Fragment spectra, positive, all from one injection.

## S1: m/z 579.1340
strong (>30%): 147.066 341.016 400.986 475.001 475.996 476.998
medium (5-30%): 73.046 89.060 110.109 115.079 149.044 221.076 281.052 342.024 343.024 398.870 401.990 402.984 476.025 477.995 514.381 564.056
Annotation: Reads as siloxane background ion. RT = 375 s

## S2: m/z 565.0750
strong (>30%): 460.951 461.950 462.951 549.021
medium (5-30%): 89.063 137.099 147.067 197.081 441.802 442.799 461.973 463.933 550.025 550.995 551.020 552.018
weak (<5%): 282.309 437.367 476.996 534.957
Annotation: Reads as inorganic or metal-containing ion. RT = 376 s

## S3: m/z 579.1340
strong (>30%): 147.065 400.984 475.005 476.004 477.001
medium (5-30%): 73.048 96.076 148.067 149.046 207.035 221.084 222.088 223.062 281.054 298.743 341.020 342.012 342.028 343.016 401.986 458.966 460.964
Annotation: Reads as siloxane background ion. RT = 377 s

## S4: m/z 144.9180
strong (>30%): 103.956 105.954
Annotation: Reads as inorganic or metal-containing ion. RT = 378 s

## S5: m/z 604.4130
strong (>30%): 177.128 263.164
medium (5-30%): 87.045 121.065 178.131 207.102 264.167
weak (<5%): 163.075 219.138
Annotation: Fragments with one fitting formula: 121.065 C8H9O+, 87.045 C4H7O2+. Formula: undetermined. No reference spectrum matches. RT = 379 s

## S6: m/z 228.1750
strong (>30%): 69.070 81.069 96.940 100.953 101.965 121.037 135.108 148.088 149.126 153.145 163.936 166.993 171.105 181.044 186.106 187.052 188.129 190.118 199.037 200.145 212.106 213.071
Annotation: Mass differences fit C2H4 to 200.145. Fragments with one fitting formula: 69.070 C5H9+. Formula: undetermined. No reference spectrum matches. RT = 379 s

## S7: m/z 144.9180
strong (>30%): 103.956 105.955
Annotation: Reads as inorganic or metal-containing ion. RT = 380 s

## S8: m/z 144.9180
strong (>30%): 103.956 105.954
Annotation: Reads as inorganic or metal-containing ion. RT = 381 s

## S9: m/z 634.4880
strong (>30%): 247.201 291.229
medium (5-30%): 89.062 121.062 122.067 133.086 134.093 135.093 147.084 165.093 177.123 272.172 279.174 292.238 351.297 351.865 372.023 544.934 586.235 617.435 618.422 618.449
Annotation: Fragments with one fitting formula: 133.086 C6H13O3+. Formula: undetermined. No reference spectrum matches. RT = 382 s

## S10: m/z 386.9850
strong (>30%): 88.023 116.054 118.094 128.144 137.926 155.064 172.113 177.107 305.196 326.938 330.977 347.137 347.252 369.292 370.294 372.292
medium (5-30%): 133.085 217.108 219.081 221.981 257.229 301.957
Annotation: Fragments with one fitting formula: 172.113 C12H14N+, 128.144 C8H18N+. Formula: undetermined. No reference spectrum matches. RT = 382 s

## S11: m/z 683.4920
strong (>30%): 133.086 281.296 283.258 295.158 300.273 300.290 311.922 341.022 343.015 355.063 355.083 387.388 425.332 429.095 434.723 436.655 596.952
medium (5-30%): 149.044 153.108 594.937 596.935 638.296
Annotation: Fragments with one fitting formula: 133.086 C6H13O3+. Formula: undetermined. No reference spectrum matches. RT = 383 s

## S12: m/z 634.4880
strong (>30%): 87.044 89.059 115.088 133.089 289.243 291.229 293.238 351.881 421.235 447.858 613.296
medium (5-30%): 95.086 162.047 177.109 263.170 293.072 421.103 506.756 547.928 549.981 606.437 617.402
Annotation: Fragments with one fitting formula: 95.086 C7H11+, 87.044 C4H7O2+. Formula: undetermined. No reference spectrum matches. RT = 383 s

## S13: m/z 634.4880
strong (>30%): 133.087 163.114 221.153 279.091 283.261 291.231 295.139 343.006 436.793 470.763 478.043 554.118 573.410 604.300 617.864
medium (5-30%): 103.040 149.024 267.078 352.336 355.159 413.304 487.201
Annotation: Fragments with one fitting formula: 133.087 C6H13O3+, 103.040 C4H7O3+. Formula: undetermined. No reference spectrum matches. RT = 384 s

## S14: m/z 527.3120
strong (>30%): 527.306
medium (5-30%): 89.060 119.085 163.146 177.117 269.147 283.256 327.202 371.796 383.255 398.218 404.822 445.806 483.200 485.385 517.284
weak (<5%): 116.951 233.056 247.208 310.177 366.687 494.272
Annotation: Fragments with one fitting formula: 119.085 C9H11+, 89.060 C4H9O2+. Formula: undetermined. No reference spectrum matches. RT = 384 s

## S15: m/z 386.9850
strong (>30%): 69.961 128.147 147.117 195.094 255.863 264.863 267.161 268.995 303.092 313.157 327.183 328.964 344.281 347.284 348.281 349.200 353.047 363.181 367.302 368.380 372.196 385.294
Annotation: Fragments with one fitting formula: 147.117 C11H15+. Formula: undetermined. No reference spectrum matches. RT = 385 s

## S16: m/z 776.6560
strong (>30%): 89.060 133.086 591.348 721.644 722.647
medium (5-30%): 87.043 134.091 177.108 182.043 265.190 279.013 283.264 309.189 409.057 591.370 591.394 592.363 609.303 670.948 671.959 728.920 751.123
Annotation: Best ion formula, uncertain: C44H91NO7P+. This scan alone may not settle the call. RT = 386 s

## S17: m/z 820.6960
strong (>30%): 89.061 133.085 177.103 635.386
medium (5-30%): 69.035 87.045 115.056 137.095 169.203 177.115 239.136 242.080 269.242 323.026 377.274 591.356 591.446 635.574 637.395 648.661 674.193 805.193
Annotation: Fragments with one fitting formula: 89.061 C4H9O2+, 87.045 C4H7O2+. Formula: undetermined. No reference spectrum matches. RT = 386 s

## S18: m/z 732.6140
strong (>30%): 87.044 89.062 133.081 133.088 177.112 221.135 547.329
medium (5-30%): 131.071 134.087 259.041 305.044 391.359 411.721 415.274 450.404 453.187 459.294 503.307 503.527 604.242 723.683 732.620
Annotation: Fragments with one fitting formula: 131.071 C6H11O3+, 87.044 C4H7O2+. Formula: undetermined. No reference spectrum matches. RT = 386 s

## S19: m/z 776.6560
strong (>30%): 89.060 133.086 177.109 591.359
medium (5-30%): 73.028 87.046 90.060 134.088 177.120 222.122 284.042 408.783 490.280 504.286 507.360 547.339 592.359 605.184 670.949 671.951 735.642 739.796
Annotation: Best ion formula, uncertain: C44H91NO7P+. This scan alone may not settle the call. RT = 386 s

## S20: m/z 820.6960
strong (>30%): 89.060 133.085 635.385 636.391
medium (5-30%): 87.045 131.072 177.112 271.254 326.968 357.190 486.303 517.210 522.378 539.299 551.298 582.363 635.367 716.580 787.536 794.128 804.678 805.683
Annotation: Fragments with one fitting formula: 89.060 C4H9O2+. Formula: undetermined. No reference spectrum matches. RT = 387 s

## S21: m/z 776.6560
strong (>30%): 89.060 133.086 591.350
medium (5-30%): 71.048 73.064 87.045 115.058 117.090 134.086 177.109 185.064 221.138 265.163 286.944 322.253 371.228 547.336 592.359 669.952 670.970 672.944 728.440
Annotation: Best ion formula, uncertain: C44H91NO7P+. This scan alone may not settle the call. RT = 387 s.
Fragment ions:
  117.090: C6H13O2+
  73.064: C4H9O+

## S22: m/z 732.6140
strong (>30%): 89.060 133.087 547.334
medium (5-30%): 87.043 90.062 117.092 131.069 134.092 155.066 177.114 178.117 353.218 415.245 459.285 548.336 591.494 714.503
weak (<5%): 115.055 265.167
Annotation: Fragments with one fitting formula: 133.087 C6H13O3+, 117.092 C6H13O2+, 89.060 C4H9O2+. Formula: undetermined. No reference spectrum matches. RT = 389 s

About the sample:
Study organism: Lecanicillium psalliotae
Instrument: Xevo TQ MS
Sample: strain: H35
Title: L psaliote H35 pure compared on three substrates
